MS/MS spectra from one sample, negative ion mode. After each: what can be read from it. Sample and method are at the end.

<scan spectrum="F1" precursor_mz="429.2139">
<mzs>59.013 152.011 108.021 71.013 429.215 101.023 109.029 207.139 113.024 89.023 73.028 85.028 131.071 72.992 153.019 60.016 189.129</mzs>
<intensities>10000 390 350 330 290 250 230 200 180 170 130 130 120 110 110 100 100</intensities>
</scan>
Formula candidates: C22H29N4O5- (93% of fragment height). Top candidate: [M-H]- of C22H30N4O5. Collision energy 27.5.

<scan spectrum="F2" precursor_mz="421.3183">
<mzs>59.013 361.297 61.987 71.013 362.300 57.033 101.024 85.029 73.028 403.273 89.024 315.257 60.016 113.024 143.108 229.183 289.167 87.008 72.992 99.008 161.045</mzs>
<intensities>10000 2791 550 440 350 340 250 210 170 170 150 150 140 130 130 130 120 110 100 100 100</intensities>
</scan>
Losses from the precursor: C2H4O2 to 361.297. Formula candidates: C23H41N4O3- (78% of fragment height). Collision energy 27.5.

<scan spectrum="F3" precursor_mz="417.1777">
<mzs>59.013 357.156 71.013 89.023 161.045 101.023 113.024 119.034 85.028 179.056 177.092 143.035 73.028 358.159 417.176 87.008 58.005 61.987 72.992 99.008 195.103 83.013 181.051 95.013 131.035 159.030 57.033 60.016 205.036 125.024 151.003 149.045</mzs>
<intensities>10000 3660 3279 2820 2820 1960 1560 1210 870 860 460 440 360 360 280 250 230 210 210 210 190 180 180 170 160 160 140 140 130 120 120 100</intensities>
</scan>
Ion formula probably C19H29O10-. This spectrum alone may not be enough to confirm it. Collision energy 27.5.

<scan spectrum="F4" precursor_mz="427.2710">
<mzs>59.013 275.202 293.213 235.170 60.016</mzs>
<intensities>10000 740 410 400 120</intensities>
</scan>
Formula candidates: C24H35N4O3- (94% of fragment height). Top candidate: [M-H]- of C24H36N4O3. Under C24H35N4O3-: peaks explained: 293.213 C18H29O3-, 275.202 C18H27O2-, 235.170 C15H23O2-. Collision energy 27.5.

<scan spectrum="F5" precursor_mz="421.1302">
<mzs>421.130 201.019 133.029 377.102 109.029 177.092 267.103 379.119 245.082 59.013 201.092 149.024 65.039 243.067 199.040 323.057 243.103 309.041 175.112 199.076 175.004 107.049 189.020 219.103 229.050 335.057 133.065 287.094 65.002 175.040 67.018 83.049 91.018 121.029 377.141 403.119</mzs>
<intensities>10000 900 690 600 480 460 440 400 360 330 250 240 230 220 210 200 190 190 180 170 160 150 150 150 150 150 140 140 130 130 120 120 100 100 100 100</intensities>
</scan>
Losses from the precursor: C2H2O to 379.119, CO2 to 377.141. Collision energy 27.5.

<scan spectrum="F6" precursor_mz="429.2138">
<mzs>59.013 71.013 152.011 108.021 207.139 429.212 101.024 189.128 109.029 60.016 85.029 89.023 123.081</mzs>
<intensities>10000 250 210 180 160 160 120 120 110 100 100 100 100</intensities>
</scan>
Formula candidates: C22H29N4O5- (96% of fragment height). Top candidate: [M-H]- of C22H30N4O5. Collision energy 27.5.

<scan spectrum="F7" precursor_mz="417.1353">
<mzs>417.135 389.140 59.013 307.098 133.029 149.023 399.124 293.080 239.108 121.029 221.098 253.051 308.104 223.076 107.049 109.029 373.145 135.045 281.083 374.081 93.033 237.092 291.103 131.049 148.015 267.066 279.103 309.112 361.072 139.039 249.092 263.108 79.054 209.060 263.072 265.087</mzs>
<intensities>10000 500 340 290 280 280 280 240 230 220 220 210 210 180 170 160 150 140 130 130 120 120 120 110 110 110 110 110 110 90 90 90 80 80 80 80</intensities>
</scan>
Losses from the precursor: CO to 389.140, CO2 to 373.145. Collision energy 27.5.

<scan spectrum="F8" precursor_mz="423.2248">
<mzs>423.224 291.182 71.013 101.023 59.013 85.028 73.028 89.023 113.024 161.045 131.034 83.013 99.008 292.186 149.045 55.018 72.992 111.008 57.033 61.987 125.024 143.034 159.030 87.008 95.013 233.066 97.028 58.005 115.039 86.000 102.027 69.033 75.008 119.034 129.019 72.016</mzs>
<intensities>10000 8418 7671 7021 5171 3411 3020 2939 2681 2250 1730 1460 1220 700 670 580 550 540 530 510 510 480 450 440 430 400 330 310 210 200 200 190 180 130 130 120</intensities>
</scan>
Losses from the precursor: C5H8O4 to 291.182. Formula candidates: C20H31N4O6- (89% of fragment height). Collision energy 27.5.

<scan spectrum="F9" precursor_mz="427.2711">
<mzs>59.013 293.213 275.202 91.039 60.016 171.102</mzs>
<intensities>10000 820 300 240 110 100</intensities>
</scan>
Formula candidates: C24H35N4O3- (94% of fragment height). Top candidate: [M-H]- of C24H36N4O3. Collision energy 27.5.

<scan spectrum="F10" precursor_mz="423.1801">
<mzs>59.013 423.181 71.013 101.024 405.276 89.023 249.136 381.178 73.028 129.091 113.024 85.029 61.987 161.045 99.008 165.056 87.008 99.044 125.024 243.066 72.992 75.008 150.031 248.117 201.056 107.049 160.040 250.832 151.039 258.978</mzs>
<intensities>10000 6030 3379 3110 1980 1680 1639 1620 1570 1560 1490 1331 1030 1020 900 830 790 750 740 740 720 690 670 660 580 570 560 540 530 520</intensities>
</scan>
By mass alone: 150.031 C6H4N3O2-, 125.024 C6H5O3-, 101.024 C4H5O3-. Collision energy 27.5.

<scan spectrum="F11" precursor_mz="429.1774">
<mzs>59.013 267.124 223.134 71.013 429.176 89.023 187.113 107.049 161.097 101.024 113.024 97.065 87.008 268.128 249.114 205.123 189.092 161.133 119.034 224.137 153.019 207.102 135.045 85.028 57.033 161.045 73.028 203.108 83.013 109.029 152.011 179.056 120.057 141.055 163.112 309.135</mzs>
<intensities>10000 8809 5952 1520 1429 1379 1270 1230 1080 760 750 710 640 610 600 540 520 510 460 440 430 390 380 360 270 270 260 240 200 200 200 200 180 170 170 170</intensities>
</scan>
Losses from the precursor: C6H10O5 to 267.124. Formula candidates: C21H25N4O6- (94% of fragment height). Collision energy 27.5.

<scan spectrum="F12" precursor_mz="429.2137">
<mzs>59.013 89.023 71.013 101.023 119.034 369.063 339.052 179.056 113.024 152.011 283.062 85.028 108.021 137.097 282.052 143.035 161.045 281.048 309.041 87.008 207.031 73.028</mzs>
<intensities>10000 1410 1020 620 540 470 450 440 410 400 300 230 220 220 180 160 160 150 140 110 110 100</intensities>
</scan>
Formula candidates: C22H29N4O5- (78% of fragment height). Collision energy 27.5.

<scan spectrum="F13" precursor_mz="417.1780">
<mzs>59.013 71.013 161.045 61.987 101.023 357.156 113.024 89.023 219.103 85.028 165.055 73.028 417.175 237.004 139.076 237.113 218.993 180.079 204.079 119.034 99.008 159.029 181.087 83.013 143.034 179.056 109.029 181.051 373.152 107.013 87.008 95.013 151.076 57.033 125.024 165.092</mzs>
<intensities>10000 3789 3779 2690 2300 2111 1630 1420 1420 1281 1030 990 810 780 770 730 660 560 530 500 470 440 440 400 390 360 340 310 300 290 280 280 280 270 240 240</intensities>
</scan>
Formula candidates: C20H25N4O6- (90% of fragment height). Collision energy 27.5.

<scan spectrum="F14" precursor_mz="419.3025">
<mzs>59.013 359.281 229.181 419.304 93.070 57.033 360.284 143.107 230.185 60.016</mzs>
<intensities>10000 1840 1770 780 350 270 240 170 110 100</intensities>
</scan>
Losses from the precursor: C2H4O2 to 359.281. Formula candidates: C23H39N4O3- (80% of fragment height). Top candidate: [M-H]- of C23H40N4O3. Under C23H39N4O3-: fragment formulas: 359.281 C21H35N4O-, 229.181 C13H25O3-. Collision energy 27.5.

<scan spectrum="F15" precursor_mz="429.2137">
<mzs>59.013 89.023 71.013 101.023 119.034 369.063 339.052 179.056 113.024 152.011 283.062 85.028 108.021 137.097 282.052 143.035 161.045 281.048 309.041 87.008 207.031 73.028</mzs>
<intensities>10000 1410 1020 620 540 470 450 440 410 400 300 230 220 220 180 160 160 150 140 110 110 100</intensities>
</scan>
Formula candidates: C22H29N4O5- (78% of fragment height). Collision energy 27.5.

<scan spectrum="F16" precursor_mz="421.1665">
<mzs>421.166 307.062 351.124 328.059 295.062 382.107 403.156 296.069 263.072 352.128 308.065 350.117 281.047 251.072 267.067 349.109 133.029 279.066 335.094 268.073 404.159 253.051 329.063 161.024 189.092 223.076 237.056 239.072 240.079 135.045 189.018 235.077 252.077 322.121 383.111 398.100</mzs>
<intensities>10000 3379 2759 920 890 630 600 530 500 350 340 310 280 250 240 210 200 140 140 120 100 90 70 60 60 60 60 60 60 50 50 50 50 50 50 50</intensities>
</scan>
Likely formula C25H26O6 ([M-H]-, ion C25H25O6-). Class: Isoflavonoids. Collision energy 27.5.
Fragment ions: 251.072 = C16H11O3-; 263.072 = C17H11O3-; 267.067 = C16H11O4-; 279.066 = C17H11O4-; 281.047 = C16H9O5-; 295.062 = C17H11O5-; 296.069 = C17H12O5-•; 307.062 = C18H11O5-; 335.094 = C20H15O5- loss of C5H10O; 349.109 = C21H17O5- loss of C4H8O; 351.124 = C21H19O5- loss of C4H6O; 403.156 = C25H23O5- loss of H2O; 421.166 = C25H25O6- (precursor)

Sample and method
Species named by the depositors: Ormosia hosiei
MS platform: Q Exactive
Project: Reference metabolome of Ormosia hosiei, several tissues, redundant spectra removed
